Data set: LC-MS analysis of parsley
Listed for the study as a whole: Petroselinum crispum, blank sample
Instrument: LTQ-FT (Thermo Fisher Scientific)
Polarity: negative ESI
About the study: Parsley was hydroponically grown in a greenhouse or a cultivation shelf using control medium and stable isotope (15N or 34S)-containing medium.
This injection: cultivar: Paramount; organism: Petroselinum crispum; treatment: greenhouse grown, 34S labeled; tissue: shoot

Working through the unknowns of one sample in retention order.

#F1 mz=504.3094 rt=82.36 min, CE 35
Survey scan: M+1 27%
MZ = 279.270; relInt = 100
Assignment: Tentative composition C25H47NO7P-. Another ion of the same compound would help confirm this. (p = 0.84).
Peaks: 279.270 C19H35O-

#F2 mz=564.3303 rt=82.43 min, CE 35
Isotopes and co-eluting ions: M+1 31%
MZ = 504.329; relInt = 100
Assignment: Tentative composition C27H51NO9P-. This scan alone may not settle the call.

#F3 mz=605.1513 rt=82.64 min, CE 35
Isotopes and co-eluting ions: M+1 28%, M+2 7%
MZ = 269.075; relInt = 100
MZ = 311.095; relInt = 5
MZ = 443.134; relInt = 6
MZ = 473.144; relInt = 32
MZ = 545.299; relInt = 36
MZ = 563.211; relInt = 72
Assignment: Tentative composition C28H29O15-. This scan alone may not settle the call. Some main peaks are unassigned, so the spectrum may be mixed.

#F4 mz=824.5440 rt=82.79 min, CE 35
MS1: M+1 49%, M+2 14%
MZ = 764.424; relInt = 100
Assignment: Tentative composition C45H79NO10P-. Some main peaks are unassigned, so the spectrum may be mixed.

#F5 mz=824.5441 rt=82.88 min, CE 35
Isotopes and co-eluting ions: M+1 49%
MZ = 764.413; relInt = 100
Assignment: Tentative composition C45H79NO10P-. Some main peaks are unassigned, so the spectrum may be mixed.

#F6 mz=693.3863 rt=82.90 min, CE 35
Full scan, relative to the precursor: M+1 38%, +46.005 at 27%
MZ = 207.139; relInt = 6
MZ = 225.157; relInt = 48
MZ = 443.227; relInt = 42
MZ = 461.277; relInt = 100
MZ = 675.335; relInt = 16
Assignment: Ranked ion formulas (unconfirmed): C38H53N4O8- (67% of fragment height).

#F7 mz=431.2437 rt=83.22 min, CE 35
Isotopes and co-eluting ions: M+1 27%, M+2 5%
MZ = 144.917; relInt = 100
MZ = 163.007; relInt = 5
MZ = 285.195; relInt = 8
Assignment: Tentative composition C25H35O6-. This scan alone may not settle the call. Some main peaks are unassigned, so the spectrum may be mixed.

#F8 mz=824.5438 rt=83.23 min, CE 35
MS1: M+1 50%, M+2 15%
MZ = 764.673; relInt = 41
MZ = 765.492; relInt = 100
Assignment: Tentative composition C45H79NO10P-. This scan alone may not settle the call. (p = 0.70).
Peaks: 765.492 C42H72NO9P-•
